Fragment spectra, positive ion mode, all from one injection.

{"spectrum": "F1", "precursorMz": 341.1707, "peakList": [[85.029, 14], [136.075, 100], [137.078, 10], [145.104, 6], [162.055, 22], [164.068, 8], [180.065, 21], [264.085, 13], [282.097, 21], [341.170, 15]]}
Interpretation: Precursor loses C3H9N to 282.097. Low-mass fragments fit 85.029 C4H5O2+. Elutes at 154 s.

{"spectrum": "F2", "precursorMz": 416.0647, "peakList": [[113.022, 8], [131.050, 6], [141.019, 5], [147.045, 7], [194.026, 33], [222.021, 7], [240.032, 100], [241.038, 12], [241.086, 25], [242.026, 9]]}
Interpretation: C16H18NO10S+; most likely C16H17NO10S as [M+H]+. No structure assigned. Elutes at 159 s.
Peak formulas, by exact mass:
- 194.026 C9H8NO2S+
- 222.021 C10H8NO3S+ loss of C6H10O7
- 240.032 C10H10NO4S+ loss of C6H8O6
- 241.038 C10H11NO4S+•
- 241.086 C15H13O3+ loss of CH5NO7S
- 242.026 C13H8NO2S+ loss of C3H10O8

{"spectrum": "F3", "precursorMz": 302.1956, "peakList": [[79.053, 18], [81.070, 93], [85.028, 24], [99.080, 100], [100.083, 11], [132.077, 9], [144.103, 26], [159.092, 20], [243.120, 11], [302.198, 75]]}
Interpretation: Precursor loses C3H9N to 243.120. Formula candidates: C15H28NO5+ (71% of fragment height). Top candidate: [M+H]+ of C15H27NO5. Assuming C15H28NO5+: fragments: 99.080 C6H11O+, 85.028 C4H5O2+, 81.070 C6H9+, 79.053 C6H7+. Elutes at 162 s.

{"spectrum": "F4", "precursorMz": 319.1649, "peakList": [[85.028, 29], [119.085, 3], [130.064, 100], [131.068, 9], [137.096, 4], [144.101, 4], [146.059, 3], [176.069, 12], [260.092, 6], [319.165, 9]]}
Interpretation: [M+H]+ of C17H22N2O4; best candidate, uncertain: C[N+](C)(C)CC(CC(=O)[O-])OC(=O)Cc1c[nH]c2ccccc12. Class: Indoles and derivatives. Elutes at 170 s.
Peak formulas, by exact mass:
- 85.028 C4H5O2+
- 130.064 C9H8N+ loss of C8H15NO4
- 144.101 C7H14NO2+ loss of C10H9NO2
- 176.069 C10H10NO2+ loss of C7H13NO2
- 319.165 precursor
Ranked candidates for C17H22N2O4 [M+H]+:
- 0.63 C[N+](C)(C)CC(CC(=O)[O-])OC(=O)Cc1c[nH]c2ccccc12
- 0.37 not listed

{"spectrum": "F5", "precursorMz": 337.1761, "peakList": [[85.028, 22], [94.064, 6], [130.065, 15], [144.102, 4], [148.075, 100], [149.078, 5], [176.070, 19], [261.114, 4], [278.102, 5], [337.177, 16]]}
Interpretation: Tentative composition C17H25N2O5+. Elutes at 172 s.
Peak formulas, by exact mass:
- 85.028 C4H5O2+
- 130.065 C9H8N+
- 148.075 C9H10NO+ loss of C8H15NO4
- 176.070 C10H10NO2+ loss of C7H15NO3
- 278.102 C14H16NO5+ loss of C3H9N
- 337.177 precursor
Ranked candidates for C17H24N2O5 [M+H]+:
- 0.14 C[N+](C)(C)CC(CC(=O)[O-])OC(=O)CCC(=O)Nc1ccccc1 (in silico)
- 0.86 not listed

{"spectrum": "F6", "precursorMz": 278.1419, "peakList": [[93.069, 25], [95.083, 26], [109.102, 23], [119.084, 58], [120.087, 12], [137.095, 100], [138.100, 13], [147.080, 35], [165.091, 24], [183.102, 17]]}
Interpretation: C12H24NO4S+; most likely C12H20O4S as [M+NH4]+. No structure assigned. Elutes at 177 s.
Peak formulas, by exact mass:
- 93.069 C7H9+ loss of C5H15NO4S
- 119.084 C9H11+ loss of C3H13NO4S
- 137.095 C9H13O+ loss of C3H11NO3S
- 147.080 C10H11O+ loss of C2H13NO3S
- 165.091 C10H13O2+ loss of C2H11NO2S

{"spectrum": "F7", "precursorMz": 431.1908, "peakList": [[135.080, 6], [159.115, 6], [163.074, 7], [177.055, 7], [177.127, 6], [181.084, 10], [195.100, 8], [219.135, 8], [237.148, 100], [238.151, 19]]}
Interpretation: C20H31O10+; most likely C20H30O10 as [M+H]+. No structure assigned. Elutes at 178 s.
Peak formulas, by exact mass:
- 135.080 C9H11O+
- 163.074 C10H11O2+
- 177.055 C10H9O3+
- 177.127 C12H17O+
- 181.084 C10H13O3+
- 195.100 C11H15O3+
- 237.148 C14H21O3+ loss of C6H10O7

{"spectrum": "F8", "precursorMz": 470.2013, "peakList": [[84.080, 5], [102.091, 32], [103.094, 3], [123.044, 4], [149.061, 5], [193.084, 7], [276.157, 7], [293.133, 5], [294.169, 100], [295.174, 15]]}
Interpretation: Tentative composition C22H32NO10+. Elutes at 184 s.
Peak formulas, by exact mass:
- 84.080 C5H10N+
- 102.091 C5H12NO+
- 193.084 C11H13O3+
- 276.157 C16H22NO3+ loss of C6H10O7
- 294.169 C16H24NO4+ loss of C6H8O6

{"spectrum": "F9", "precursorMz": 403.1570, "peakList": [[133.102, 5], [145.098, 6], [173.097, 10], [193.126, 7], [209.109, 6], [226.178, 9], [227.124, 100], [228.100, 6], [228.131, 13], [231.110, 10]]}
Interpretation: C16H28NaO10+; most likely C16H28O10 as [M+Na]+. No structure assigned. Elutes at 190 s.
Peak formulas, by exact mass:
- 133.102 C10H13+
- 227.124 C10H20NaO4+ loss of C6H8O6

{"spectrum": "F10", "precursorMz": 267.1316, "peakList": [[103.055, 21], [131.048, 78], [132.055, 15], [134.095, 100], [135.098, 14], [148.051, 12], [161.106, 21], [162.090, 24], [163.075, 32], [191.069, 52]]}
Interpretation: Low-mass fragments fit 161.106 C10H13N2+, 134.095 C9H12N+. Elutes at 194 s.

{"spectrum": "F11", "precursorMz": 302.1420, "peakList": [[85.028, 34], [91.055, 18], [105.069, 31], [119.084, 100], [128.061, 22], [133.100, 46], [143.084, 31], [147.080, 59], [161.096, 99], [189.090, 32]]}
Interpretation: Tentative composition C14H24NO4S+. Elutes at 196 s.
Peak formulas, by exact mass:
- 85.028 C4H5O2+
- 105.069 C8H9+ loss of C6H15NO4S
- 119.084 C9H11+ loss of C5H13NO4S
- 128.061 C10H8+•
- 133.100 C10H13+ loss of C4H11NO4S
- 147.080 C10H11O+ loss of C4H13NO3S
- 161.096 C11H13O+ loss of C3H11NO3S
- 189.090 C12H13O2+ loss of C2H11NO2S

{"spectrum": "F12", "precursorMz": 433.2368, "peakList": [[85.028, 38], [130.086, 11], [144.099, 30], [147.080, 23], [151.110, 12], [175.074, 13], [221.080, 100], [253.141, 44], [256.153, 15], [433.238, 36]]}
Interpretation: Tentative composition C20H37N2O6S+. A better scan would help confirm this. Elutes at 196 s.
Peak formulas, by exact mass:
- 85.028 C4H5O2+
- 130.086 C6H12NO2+
- 147.080 C10H11O+
- 175.074 C11H11O2+
- 221.080 C12H13O4+
- 253.141 C14H21O4+ loss of C6H16N2O2S
- 256.153 C13H22NO4+ loss of C7H15NO2S
- 433.238 precursor

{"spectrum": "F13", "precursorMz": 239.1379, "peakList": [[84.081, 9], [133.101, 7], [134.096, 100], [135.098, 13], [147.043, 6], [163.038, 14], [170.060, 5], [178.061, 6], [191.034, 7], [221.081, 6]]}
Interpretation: C12H19N2O3+; most likely C12H18N2O3 as [M+H]+. No structure assigned. Class: Carboxylic acids and derivatives. A better scan would help confirm this. Elutes at 200 s.
Peak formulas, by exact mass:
- 84.081 C5H10N+ loss of C7H9NO3
- 133.101 C10H13+ loss of C2H6N2O3
- 134.096 C9H12N+ loss of C3H7NO3
- 147.043 C9H7O2+ loss of C3H12N2O
Ranked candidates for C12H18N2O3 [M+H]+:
- 0.19 CC(=O)NC(CCCCn1cccc1)C(=O)O (in silico)
- 0.81 not listed

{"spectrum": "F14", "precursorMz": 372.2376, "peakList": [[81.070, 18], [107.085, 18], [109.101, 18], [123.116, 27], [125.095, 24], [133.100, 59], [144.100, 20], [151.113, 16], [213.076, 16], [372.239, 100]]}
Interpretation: Tentative composition C19H34NO6+. Elutes at 203 s.
Peak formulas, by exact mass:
- 81.070 C6H9+
- 107.085 C8H11+
- 109.101 C8H13+
- 123.116 C9H15+
- 125.095 C8H13O+
- 133.100 C10H13+
- 213.076 C10H13O5+ loss of C9H21NO
- 372.239 precursor

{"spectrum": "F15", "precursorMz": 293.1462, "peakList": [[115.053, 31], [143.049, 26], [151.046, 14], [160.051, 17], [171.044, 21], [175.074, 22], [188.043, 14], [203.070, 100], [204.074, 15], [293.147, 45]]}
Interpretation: C13H22N2NaO4+; most likely C13H22N2O4 as [M+Na]+. No structure assigned. Class: Carboxylic acids and derivatives. A better scan would help confirm this. Elutes at 206 s.
Peak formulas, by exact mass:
- 115.053 C9H7+ loss of C4H15N2NaO4
- 143.049 C10H7O+ loss of C3H15N2NaO3
- 151.046 C5H8N2NaO2+ loss of C8H14O2
- 160.051 C10H8O2+•
- 175.074 C11H11O2+ loss of C2H11N2NaO2
- 293.147 precursor

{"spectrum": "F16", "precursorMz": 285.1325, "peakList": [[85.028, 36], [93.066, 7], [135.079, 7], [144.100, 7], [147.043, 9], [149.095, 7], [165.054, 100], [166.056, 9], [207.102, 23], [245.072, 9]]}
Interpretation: C14H21O6+; most likely C14H20O6 as [M+H]+. No structure assigned. Elutes at 208 s.
Peak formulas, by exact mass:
- 85.028 C4H5O2+
- 135.079 C9H11O+ loss of C5H10O5
- 147.043 C9H7O2+ loss of C5H14O4
- 149.095 C10H13O+ loss of C4H8O5
- 165.054 C9H9O3+ loss of C5H12O3
- 207.102 C12H15O3+ loss of C2H6O3

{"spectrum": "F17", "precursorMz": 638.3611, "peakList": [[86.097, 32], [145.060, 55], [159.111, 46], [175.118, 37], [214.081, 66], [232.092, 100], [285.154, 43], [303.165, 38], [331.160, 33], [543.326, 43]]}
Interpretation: Low-mass fragments fit 145.060 C5H9N2O3+, 86.097 C5H12N+. Elutes at 209 s.

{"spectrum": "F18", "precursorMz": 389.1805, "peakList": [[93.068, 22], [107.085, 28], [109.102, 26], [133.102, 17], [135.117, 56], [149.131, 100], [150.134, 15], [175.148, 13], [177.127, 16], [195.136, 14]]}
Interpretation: Tentative composition C18H29O9+. Elutes at 213 s.
Peak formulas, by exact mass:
- 107.085 C8H11+
- 135.117 C10H15+
- 149.131 C11H17+
- 177.127 C12H17O+

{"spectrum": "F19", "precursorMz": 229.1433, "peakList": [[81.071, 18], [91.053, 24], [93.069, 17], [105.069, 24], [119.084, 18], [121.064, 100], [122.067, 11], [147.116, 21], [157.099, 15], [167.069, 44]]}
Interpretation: C12H21O4+; most likely C12H20O4 as [M+H]+. No structure assigned. Elutes at 214 s.
Peak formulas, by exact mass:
- 81.071 C6H9+ loss of C6H12O4
- 91.053 C7H7+ loss of C5H14O4
- 93.069 C7H9+ loss of C5H12O4
- 105.069 C8H9+ loss of C4H12O4
- 121.064 C8H9O+ loss of C4H12O3
- 147.116 C11H15+ loss of CH6O4
- 167.069 C9H11O3+ loss of C3H10O

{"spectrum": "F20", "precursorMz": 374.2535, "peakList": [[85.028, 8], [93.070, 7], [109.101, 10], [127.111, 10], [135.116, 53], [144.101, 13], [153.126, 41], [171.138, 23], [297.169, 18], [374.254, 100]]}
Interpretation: C19H36NO6+; most likely C19H35NO6 as [M+H]+. No structure assigned. Elutes at 220 s.
Peak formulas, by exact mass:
- 85.028 C4H5O2+
- 93.070 C7H9+
- 109.101 C8H13+
- 127.111 C8H15O+
- 135.116 C10H15+
- 144.101 C7H14NO2+
- 153.126 C10H17O+
- 171.138 C10H19O2+
- 297.169 C16H25O5+ loss of C3H11NO
- 374.254 precursor
Ranked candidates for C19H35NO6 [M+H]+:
- 0.12 CCCCCC(O)C1CCC(CC(=O)OC(CC(=O)[O-])C[N+](C)(C)C)O1 (in silico)
- 0.88 not listed

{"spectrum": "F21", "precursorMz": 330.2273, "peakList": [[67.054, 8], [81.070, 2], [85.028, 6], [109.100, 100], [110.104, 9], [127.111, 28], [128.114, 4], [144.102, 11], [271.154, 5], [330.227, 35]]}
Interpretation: C17H32NO5+; most likely C17H31NO5 as [M+H]+. No structure assigned. Elutes at 229 s.
Peak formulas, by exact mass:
- 67.054 C5H7+
- 85.028 C4H5O2+
- 109.100 C8H13+
- 127.111 C8H15O+
- 144.102 C7H14NO2+ loss of C10H18O3
- 271.154 C14H23O5+ loss of C3H9N
- 330.227 precursor

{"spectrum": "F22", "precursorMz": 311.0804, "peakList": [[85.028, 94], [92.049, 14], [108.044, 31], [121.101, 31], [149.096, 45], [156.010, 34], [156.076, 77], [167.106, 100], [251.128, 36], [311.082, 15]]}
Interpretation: [M+H]+ of C12H14N4O4S; best candidate, uncertain: Sulfadimethoxine, COc1cc(NS(=O)(=O)c2ccc(N)cc2)nc(OC)n1. Class: Benzene and substituted derivatives. Elutes at 229 s.
Peak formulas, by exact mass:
- 85.028 C4H5O2+
- 92.049 C6H6N+
- 108.044 C6H6NO+
- 121.101 C9H13+ loss of C3H2N4O4S
- 149.096 C10H13O+ loss of C2H2N4O3S
- 156.076 C6H10N3O2+ loss of C6H5NO2S
- 167.106 C10H15O2+ loss of C2N4O2S
- 311.082 precursor
Ranked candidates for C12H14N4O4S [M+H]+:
- 0.57 Sulfadimethoxine, COc1cc(NS(=O)(=O)c2ccc(N)cc2)nc(OC)n1
- 0.15 sulphamoprine, COc1cc(OC)nc(NS(=O)(=O)c2ccc(N)cc2)n1
- 0.10 Sulfadoxine, COc1ncnc(NS(=O)(=O)c2ccc(N)cc2)c1OC
- 0.18 not listed

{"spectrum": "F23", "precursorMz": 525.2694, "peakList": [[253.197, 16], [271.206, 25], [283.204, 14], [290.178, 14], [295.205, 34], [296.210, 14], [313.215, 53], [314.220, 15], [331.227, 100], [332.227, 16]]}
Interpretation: C27H41O10+; most likely C27H40O10 as [M+H]+. No structure assigned. Class: Steroids and steroid derivatives. Elutes at 229 s.
Peak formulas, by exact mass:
- 271.206 C19H27O+
- 283.204 C20H27O+
- 295.205 C21H27O+
- 313.215 C21H29O2+
- 331.227 C21H31O3+ loss of C6H10O7
Ranked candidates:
- 0.17 CC12CC(=O)C3C(CCC4CC(OC5OC(C(=O)O)C(O)C(O)C5O)CCC43C)C1CCC2C(=O)CO as [M+H]+
- 0.11 Cortolone-3-glucuronide, CC12CC(OC3OC(C(=O)O)C(O)C(O)C3O)CCC1CCC1C2C(=O)CC2(C)C1CCC2(O)C(O)CO as [M+H-H2O]+
- 0.10 CC12CC(=O)C3C(CCC4CC(O)CCC43C)C1CCC2C(=O)COC1OC(C(=O)O)C(O)C(O)C1O as [M+H]+
- 0.62 not listed

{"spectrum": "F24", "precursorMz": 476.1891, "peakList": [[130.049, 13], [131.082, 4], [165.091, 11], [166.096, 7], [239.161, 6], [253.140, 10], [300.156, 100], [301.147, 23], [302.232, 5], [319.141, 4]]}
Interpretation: C22H31NNaO9+; most likely C22H31NO9 as [M+Na]+. No structure assigned. This ion alone may not settle the call. Elutes at 231 s.
Peak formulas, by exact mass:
- 130.049 C5H8NO3+
- 165.091 C10H13O2+
- 239.161 C12H24NaO3+
- 253.140 C12H22NaO4+
- 300.156 C16H23NNaO3+ loss of C6H8O6
- 301.147 C11H25O9+ loss of C11H6NNa

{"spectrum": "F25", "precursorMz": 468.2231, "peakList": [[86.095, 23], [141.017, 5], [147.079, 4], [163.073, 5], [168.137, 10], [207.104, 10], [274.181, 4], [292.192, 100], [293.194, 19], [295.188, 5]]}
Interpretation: C23H34NO9+; most likely C23H33NO9 as [M+H]+. No structure assigned. Elutes at 234 s.

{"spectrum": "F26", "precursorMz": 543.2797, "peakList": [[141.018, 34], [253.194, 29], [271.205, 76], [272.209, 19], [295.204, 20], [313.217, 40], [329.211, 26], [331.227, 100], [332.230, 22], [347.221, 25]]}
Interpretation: [M+H]+ of C27H42O11; a weak lead is Cortolone-3-glucuronide, CC12CC(OC3OC(C(=O)O)C(O)C(O)C3O)CCC1CCC1C2C(=O)CC2(C)C1CCC2(O)C(O)CO or something close to it. Class: Steroids and steroid derivatives. Elutes at 235 s.
Peak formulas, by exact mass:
- 141.018 C6H5O4+
- 253.194 C19H25+
- 271.205 C19H27O+
- 295.204 C21H27O+
- 313.217 C21H29O2+
- 329.211 C21H29O3+
- 331.227 C21H31O3+
- 347.221 C21H31O4+ loss of C6H12O7
Ranked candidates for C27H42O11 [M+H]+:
- 0.23 CC12CCC(OC3OC(C(=O)O)C(O)C(O)C3O)CC1CCC1C2C(=O)CC2(C)C1CCC2(O)C(O)CO
- 0.13 Cortolone-3-glucuronide, CC12CC(OC3OC(C(=O)O)C(O)C(O)C3O)CCC1CCC1C2C(=O)CC2(C)C1CCC2(O)C(O)CO
- 0.05 CC12CCC(O)CC1CCC1C2C(O)CC2(C)C1CCC2(O)C(=O)COC1OC(C(=O)O)C(O)C(O)C1O
- 0.59 not listed

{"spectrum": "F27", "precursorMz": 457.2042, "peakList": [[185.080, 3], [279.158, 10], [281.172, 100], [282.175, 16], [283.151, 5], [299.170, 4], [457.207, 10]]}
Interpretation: C20H34NaO10+; most likely C20H34O10 as [M+Na]+. No structure assigned. This ion alone may not settle the call. Elutes at 239 s.
Peak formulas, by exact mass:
- 279.158 C16H23O4+ loss of C4H11NaO6
- 281.172 C14H26NaO4+ loss of C6H8O6
- 457.207 precursor

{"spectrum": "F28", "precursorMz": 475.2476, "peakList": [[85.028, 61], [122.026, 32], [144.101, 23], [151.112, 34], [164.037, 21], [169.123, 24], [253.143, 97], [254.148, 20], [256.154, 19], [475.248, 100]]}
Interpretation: C22H39N2O7S+; most likely C22H38N2O7S as [M+H]+. No structure assigned. Elutes at 240 s.
Peak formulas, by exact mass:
- 85.028 C4H5O2+
- 122.026 C3H8NO2S+
- 144.101 C7H14NO2+
- 151.112 C10H15O+
- 164.037 C5H10NO3S+
- 169.123 C10H17O2+
- 253.143 C14H21O4+
- 256.154 C13H22NO4+
- 475.248 precursor
Ranked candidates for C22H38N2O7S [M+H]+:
- 0.17 CCCCCC=CC(CC(=O)OC(CC(=O)[O-])C[N+](C)(C)C)SCC(NC(C)=O)C(=O)O (in silico)
- 0.83 not listed

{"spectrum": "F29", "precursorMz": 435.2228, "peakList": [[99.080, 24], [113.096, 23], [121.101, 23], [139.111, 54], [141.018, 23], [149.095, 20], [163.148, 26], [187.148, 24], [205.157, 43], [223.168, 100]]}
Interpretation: C20H35O10+; most likely C20H34O10 as [M+H]+. No structure assigned. Class: Fatty Acyls. Elutes at 241 s.
Peak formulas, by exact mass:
- 99.080 C6H11O+
- 113.096 C7H13O+
- 121.101 C9H13+
- 139.111 C9H15O+
- 141.018 C6H5O4+
- 149.095 C10H13O+
- 163.148 C12H19+
- 187.148 C14H19+
- 205.157 C14H21O+
- 223.168 C14H23O2+

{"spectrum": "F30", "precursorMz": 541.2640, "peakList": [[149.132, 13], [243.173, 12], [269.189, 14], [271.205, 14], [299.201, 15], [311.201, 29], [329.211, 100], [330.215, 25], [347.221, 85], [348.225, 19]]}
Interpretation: [M+H]+ of C27H40O11; a weak lead is CC12CCC(OC3OC(C(=O)O)C(O)C(O)C3O)CC1CCC1C2C(=O)CC2(C)C1CCC2(O)C(=O)CO or something close to it. Class: Steroids and steroid derivatives. Elutes at 242 s.
Peak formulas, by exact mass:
- 149.132 C11H17+
- 243.173 C17H23O+
- 269.189 C19H25O+
- 271.205 C19H27O+
- 299.201 C20H27O2+
- 311.201 C21H27O2+
- 329.211 C21H29O3+
- 347.221 C21H31O4+ loss of C6H10O7
Ranked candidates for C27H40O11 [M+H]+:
- 0.33 CC12CCC(OC3OC(C(=O)O)C(O)C(O)C3O)CC1CCC1C2C(=O)CC2(C)C1CCC2(O)C(=O)CO
- 0.23 CC12CCC(O)CC1CCC1C2C(=O)CC2(C)C1CCC2(O)C(=O)COC1OC(C(=O)O)C(O)C(O)C1O
- 0.44 not listed

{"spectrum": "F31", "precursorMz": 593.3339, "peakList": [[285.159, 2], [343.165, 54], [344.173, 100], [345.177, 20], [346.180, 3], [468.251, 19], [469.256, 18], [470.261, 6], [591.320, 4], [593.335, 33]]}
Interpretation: C33H45N4O6+; most likely C33H44N4O6 as [M+H]+. No structure assigned. Class: Tetrapyrroles and derivatives. Elutes at 245 s.
Peak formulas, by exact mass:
- 343.165 C19H23N2O4+
- 344.173 C22H22N3O+
- 468.251 C31H34NO3+ loss of C2H11N3O3
- 469.256 C28H37O6+ loss of C5H8N4
- 593.335 precursor
Ranked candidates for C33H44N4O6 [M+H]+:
- 0.16 CCC1=C(C)C(Cc2[nH]c(C=C3N=C(CC4NC(=O)C(C)C4CC)C(C)=C3CCC(=O)O)c(CCC(=O)O)c2C)NC1=O (in silico)
- 0.84 not listed

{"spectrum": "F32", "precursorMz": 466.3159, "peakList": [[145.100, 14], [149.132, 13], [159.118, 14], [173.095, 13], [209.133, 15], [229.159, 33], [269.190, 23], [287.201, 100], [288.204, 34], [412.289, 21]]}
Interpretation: Tentative composition C26H44NO6+. Elutes at 252 s.

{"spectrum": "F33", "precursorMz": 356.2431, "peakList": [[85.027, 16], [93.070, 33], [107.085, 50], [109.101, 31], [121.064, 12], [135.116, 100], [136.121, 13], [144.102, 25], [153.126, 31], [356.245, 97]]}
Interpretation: Formula candidates: C19H34NO5+ (83% of fragment height). Assuming C19H34NO5+: fragments: 153.126 C10H17O+, 144.102 C7H14NO2+, 135.116 C10H15+, 121.064 C8H9O+, 109.101 C8H13+, 107.085 C8H11+, 93.070 C7H9+, 85.027 C4H5O2+. Elutes at 255 s.

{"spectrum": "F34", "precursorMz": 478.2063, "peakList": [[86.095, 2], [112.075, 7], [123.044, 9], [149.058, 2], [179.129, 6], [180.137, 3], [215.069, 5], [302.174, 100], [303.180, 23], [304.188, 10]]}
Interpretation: Tentative composition C24H32NO9+. Elutes at 259 s.
Peak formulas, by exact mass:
- 112.075 C6H10NO+
- 123.044 C7H7O2+
- 215.069 C13H11O3+
- 302.174 C18H24NO3+ loss of C6H8O6
- 304.188 C18H26NO3+ loss of C6H6O6

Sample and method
Organism: Homo sapiens
MS platform: maXis
Material: urine
Treatment: storage in fridge for 24 hours
Title: Urine Storage Study 5.16.22
Keywords: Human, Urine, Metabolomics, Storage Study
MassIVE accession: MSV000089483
